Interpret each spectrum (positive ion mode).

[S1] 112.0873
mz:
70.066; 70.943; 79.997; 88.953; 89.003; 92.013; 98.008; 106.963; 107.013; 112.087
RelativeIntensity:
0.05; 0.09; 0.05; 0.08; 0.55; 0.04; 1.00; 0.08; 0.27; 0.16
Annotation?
Ion C5H10N3+, likely [M+H]+ of C5H9N3; structure open. Much of the strong signal is not assigned to this ion. Retention 2140 s.

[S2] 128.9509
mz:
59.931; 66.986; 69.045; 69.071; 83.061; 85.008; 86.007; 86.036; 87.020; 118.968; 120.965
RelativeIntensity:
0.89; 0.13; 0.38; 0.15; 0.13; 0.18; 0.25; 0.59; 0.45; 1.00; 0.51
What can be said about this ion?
No formula scored well. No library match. Retention 2145 s.

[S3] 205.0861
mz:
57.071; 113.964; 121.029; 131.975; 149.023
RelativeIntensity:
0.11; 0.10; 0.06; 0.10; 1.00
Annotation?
[M+H-H2O]+ of C12H14O4, probably Monobutyl phthalate, CCCCOC(=O)c1ccccc1C(=O)O. Class: Benzene and substituted derivatives. Estimated probability 0.72. Retention 2150 s.
Possible structures for C12H14O4 [M+H-H2O]+ (probability): Monobutyl phthalate, CCCCOC(=O)c1ccccc1C(=O)O 0.72; none of these 0.28
Fragment ions: 149.023 C8H5O3+ (loss of C4H8); 121.029 C7H5O2+ (loss of C5H8O); 57.071 C4H9+

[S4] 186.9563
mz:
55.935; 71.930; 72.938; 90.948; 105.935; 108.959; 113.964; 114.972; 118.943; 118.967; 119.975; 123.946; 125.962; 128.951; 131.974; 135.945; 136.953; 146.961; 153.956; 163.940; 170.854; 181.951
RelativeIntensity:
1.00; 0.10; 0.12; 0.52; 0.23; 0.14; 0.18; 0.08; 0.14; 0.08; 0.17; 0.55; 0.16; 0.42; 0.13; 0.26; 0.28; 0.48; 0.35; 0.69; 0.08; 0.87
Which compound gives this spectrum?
Reads as inorganic or metal-containing ion. Estimated probability 0.80. Retention 2160 s.

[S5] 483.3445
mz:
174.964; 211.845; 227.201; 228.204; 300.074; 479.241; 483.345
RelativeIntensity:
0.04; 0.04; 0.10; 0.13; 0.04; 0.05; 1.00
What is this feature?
Composition C29H48NaO4+; not identified further. This ion alone may not settle the call. Retention 2173 s.

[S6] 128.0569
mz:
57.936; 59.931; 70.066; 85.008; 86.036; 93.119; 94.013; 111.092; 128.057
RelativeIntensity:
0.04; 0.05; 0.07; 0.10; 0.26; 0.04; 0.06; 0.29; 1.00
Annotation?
Ion formula probably C3H6N5O+. Retention 2175 s.

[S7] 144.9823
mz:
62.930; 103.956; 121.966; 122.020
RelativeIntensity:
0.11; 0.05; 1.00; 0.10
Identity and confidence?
Reads as inorganic or metal-containing ion. Estimated probability 0.80. Retention 2180 s.

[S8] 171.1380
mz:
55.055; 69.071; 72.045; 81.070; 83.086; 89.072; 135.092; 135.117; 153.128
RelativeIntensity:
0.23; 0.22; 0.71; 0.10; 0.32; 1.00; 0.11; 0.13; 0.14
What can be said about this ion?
Ion C10H19O2+, likely [M+H]+ of C10H18O2; structure open. Retention 2186 s.

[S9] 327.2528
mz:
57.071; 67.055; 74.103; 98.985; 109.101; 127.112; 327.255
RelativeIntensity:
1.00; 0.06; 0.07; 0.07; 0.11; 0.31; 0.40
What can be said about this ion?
Ion formula probably C19H35O4+. Retention 2220 s.
Fragment ions: 327.255 C19H35O4+ precursor; 127.112 C8H15O+; 109.101 C8H13+; 67.055 C5H7+; 57.071 C4H9+

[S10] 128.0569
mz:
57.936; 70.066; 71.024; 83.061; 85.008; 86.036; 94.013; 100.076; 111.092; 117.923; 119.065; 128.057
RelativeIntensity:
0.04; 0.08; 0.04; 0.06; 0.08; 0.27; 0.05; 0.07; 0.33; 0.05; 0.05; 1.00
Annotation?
Ion formula probably C3H6N5O+. Retention 2222 s.

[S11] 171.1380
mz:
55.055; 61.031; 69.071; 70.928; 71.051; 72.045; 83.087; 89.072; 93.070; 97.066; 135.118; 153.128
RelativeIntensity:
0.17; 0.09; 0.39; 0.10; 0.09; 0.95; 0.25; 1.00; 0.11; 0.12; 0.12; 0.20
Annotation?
Ion C10H19O2+, likely [M+H]+ of C10H18O2; structure open. Retention 2241 s.

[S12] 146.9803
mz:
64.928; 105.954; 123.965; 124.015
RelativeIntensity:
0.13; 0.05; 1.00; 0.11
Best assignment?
Probably not a sample metabolite as such: magnesium adduct ion, MgC2H4N2O2Cl+. Estimated probability 0.69. Retention 2260 s.

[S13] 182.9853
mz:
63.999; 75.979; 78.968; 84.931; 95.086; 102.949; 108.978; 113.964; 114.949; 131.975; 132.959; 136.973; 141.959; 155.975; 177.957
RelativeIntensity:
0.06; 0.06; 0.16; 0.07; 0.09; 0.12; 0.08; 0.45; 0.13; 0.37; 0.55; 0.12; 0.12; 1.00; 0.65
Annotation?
Reads as inorganic or metal-containing ion. Estimated probability 0.80. Retention 2268 s.

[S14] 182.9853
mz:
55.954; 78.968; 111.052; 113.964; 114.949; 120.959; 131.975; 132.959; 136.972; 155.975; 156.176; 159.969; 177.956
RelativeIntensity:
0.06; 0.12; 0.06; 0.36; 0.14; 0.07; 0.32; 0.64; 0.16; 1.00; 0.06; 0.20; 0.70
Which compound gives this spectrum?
Reads as inorganic or metal-containing ion. Estimated probability 0.80. Retention 2297 s.

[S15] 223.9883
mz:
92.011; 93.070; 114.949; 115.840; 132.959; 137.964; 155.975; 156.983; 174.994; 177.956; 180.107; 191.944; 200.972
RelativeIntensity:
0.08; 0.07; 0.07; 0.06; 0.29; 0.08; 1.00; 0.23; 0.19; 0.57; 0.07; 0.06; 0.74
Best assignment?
Reads as inorganic or metal-containing ion. Estimated probability 0.80. Retention 2301 s.

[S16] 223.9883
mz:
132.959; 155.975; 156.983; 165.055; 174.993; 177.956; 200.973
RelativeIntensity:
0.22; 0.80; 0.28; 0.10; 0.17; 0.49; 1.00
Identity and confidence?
Reads as inorganic or metal-containing ion. Estimated probability 0.80. Retention 2403 s.

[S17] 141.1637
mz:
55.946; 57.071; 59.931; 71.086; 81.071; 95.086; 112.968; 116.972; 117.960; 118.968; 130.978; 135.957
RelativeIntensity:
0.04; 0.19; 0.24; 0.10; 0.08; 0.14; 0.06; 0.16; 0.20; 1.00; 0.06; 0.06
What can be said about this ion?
Composition C10H21+; not identified further. Much of the strong signal is not assigned to this ion. Retention 2419 s.

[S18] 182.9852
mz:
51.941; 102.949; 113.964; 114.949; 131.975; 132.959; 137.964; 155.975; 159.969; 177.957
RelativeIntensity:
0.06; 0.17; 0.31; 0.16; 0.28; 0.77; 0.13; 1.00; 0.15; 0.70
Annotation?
Reads as inorganic or metal-containing ion. Estimated probability 0.80. Retention 2433 s.

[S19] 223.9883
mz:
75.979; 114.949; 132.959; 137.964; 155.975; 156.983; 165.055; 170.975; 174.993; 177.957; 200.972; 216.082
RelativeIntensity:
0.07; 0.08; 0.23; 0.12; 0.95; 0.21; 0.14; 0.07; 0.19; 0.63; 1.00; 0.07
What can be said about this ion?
Reads as inorganic or metal-containing ion. Estimated probability 0.80. Retention 2449 s.

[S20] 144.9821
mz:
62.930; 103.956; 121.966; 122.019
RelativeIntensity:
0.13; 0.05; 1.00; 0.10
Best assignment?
Reads as inorganic or metal-containing ion. Estimated probability 0.80. Retention 2463 s.

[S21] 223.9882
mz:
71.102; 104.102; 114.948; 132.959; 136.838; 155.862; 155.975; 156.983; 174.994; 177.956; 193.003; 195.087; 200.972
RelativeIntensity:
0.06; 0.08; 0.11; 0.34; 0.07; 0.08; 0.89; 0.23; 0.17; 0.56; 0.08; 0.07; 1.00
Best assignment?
Reads as inorganic or metal-containing ion. Estimated probability 0.80. Retention 2528 s.

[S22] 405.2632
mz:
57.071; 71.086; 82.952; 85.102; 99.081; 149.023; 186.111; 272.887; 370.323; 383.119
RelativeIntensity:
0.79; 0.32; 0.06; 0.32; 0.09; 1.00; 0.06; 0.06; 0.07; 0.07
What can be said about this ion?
Ion C24H37O5+, likely [M+H]+ of C24H36O5; structure open. Class: Benzene and substituted derivatives. Estimated probability 0.70. Retention 2591 s.
Fragment ions: 149.023 C8H5O3+; 99.081 C6H11O+; 85.102 C6H13+; 71.086 C5H11+; 57.071 C4H9+

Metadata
Acquired on: Q Exactive
Run type: pooled QC
Method: iterative inclusion list acquisition
Data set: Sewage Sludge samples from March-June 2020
